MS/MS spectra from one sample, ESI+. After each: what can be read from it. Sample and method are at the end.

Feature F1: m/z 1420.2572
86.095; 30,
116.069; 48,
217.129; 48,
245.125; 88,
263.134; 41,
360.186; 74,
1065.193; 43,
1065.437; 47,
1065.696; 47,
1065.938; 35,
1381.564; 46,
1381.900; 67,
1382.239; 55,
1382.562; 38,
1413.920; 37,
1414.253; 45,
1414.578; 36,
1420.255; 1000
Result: By mass alone: 116.069 C5H10NO2+, 86.095 C5H12N+. No confident formula. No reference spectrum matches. It comes off at 265 s.

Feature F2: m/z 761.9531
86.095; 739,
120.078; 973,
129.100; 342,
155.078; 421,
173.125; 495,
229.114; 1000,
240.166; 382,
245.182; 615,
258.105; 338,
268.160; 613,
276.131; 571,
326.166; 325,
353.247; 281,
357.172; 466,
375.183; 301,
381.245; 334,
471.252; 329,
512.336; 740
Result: By mass alone: 86.095 C5H12N+. No confident formula. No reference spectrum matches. It comes off at 262 s.

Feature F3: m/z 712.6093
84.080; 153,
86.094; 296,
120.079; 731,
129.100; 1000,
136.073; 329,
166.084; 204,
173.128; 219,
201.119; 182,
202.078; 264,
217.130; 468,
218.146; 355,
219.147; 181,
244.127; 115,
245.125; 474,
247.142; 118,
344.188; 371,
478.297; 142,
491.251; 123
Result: By mass alone: 86.094 C5H12N+, 84.080 C5H10N+. No confident formula. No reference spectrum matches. It comes off at 253 s.

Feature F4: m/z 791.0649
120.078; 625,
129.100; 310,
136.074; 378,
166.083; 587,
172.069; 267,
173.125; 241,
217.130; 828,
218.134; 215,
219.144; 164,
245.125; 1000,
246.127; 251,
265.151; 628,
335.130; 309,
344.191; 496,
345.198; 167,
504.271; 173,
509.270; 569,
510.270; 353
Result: No confident formula. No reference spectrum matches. It comes off at 259 s.

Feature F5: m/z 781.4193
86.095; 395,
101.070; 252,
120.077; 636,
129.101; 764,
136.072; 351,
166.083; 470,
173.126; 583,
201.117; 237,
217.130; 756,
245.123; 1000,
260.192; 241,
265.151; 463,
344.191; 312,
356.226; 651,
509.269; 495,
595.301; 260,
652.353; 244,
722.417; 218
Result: By mass alone: 101.070 C4H9N2O+, 86.095 C5H12N+. No confident formula. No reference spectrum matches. It comes off at 264 s.

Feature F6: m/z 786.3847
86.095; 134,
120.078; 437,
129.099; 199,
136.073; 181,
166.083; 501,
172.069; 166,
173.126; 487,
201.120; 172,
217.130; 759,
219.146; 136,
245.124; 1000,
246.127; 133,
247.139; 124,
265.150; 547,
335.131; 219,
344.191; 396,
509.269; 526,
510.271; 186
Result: By mass alone: 172.069 C6H10N3O3+, 86.095 C5H12N+. No confident formula. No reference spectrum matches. It comes off at 261 s.

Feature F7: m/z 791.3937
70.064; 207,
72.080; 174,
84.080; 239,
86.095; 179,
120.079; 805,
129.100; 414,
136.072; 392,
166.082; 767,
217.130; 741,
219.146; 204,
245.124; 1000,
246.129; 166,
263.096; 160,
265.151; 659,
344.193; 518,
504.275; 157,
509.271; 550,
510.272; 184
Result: By mass alone: 86.095 C5H12N+, 84.080 C5H10N+, 72.080 C4H10N+, 70.064 C4H8N+. No confident formula. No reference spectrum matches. It comes off at 268 s.

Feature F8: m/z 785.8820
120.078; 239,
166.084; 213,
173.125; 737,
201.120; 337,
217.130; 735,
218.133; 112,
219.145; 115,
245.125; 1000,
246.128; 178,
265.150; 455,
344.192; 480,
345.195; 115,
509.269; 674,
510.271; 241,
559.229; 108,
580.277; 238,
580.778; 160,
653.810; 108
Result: No confident formula. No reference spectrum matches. It comes off at 260 s.

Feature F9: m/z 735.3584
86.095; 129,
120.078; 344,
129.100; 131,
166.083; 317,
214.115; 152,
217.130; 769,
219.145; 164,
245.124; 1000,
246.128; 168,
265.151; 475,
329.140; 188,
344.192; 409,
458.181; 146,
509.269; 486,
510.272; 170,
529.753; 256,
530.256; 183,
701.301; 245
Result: By mass alone: 86.095 C5H12N+. No confident formula. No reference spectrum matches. It comes off at 260 s.

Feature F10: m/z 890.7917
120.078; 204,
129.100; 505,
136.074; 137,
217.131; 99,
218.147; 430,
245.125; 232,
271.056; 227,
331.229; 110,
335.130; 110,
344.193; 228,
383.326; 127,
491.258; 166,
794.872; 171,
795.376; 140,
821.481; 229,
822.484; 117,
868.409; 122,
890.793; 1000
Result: No confident formula. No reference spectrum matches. It comes off at 254 s.

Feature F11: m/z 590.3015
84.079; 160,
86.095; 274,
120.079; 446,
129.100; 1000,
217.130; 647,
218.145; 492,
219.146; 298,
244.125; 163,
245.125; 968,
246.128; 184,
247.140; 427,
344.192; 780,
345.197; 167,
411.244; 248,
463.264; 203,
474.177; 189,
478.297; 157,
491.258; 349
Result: By mass alone: 86.095 C5H12N+, 84.079 C5H10N+. No confident formula. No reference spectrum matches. It comes off at 252 s.

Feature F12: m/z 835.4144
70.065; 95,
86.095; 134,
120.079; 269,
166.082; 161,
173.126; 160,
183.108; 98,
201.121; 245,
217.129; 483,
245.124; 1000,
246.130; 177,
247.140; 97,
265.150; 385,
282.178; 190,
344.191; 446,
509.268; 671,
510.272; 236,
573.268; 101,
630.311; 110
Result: By mass alone: 86.095 C5H12N+, 70.065 C4H8N+. No confident formula. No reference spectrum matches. It comes off at 263 s.

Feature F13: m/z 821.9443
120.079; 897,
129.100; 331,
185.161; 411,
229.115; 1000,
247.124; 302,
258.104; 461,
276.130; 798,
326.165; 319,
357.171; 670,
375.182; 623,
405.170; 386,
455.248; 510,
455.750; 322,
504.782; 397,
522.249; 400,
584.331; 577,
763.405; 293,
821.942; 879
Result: No confident formula. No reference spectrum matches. It comes off at 267 s.

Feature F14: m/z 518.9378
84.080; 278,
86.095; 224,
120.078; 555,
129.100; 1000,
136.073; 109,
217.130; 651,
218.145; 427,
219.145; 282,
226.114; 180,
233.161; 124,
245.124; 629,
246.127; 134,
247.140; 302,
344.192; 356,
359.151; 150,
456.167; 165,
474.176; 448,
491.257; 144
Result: By mass alone: 86.095 C5H12N+, 84.080 C5H10N+. No confident formula. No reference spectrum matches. It comes off at 255 s.

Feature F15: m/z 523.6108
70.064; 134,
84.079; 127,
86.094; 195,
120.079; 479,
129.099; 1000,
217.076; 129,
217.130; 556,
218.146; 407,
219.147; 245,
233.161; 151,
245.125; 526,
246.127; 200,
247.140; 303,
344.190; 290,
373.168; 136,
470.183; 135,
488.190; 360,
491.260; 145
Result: By mass alone: 86.094 C5H12N+, 84.079 C5H10N+, 70.064 C4H8N+. No confident formula. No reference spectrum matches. It comes off at 255 s.

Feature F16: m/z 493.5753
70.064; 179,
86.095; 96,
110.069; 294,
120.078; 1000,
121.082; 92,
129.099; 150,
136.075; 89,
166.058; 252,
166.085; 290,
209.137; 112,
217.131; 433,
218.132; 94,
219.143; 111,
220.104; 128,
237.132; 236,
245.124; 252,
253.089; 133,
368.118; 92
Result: By mass alone: 86.095 C5H12N+, 70.064 C4H8N+. No confident formula. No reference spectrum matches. It comes off at 251 s.

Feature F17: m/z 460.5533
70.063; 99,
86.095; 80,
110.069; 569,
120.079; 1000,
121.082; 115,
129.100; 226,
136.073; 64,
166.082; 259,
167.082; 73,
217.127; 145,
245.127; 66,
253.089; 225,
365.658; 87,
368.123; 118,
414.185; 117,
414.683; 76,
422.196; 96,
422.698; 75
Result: By mass alone: 86.095 C5H12N+, 70.063 C4H8N+. No confident formula. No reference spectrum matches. It comes off at 252 s.

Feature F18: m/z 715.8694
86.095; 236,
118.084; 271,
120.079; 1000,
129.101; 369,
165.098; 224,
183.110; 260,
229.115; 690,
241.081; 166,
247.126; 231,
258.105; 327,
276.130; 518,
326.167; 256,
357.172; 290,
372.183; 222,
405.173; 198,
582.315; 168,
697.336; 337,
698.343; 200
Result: By mass alone: 118.084 C5H12NO2+, 86.095 C5H12N+. No confident formula. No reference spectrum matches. It comes off at 258 s.

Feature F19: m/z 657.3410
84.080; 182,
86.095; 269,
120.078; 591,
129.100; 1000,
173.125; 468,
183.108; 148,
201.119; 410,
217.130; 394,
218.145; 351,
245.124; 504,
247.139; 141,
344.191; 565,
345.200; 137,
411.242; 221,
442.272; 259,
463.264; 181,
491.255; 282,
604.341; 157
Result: By mass alone: 86.095 C5H12N+, 84.080 C5H10N+. No confident formula. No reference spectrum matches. It comes off at 256 s.

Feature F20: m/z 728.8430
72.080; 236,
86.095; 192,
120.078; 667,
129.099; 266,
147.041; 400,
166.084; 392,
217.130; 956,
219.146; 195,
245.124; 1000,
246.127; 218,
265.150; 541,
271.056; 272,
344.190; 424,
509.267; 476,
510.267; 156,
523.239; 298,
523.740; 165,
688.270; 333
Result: By mass alone: 86.095 C5H12N+, 72.080 C4H10N+. No confident formula. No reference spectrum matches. It comes off at 263 s.

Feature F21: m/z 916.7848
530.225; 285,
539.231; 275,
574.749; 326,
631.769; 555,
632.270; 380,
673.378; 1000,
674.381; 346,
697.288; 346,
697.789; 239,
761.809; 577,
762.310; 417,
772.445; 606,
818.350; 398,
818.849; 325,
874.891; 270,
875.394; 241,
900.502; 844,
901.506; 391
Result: No confident formula. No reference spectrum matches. It comes off at 267 s.

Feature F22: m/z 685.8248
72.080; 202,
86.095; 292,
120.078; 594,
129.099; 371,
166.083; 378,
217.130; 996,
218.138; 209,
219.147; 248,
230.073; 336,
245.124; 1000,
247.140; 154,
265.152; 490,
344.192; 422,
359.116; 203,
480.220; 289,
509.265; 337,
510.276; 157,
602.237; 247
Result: By mass alone: 86.095 C5H12N+, 72.080 C4H10N+. No confident formula. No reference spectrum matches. It comes off at 260 s.

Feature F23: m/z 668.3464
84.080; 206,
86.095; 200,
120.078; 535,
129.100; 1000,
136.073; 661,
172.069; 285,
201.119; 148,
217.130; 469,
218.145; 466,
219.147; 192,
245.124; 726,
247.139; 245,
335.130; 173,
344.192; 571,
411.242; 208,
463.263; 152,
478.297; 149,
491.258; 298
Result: By mass alone: 172.069 C6H10N3O3+, 86.095 C5H12N+, 84.080 C5H10N+. No confident formula. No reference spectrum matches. It comes off at 255 s.

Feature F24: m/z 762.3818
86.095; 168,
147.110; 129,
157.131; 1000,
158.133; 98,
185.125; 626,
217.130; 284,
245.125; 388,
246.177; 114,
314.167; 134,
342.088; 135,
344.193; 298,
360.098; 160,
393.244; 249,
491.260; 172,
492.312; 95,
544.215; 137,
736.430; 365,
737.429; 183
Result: By mass alone: 86.095 C5H12N+. No confident formula. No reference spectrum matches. It comes off at 258 s.

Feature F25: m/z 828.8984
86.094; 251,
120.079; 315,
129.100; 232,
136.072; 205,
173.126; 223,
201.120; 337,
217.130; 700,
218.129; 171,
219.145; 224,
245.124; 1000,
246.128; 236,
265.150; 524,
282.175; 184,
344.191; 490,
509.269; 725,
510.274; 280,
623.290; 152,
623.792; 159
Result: No confident formula. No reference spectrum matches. It comes off at 265 s.

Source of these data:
Sample origin: Solanum tuberosum
MS platform: maXis
Preparation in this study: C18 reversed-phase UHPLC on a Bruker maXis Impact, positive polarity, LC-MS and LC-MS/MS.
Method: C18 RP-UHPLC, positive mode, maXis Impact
Project: Food potato 2018
MassIVE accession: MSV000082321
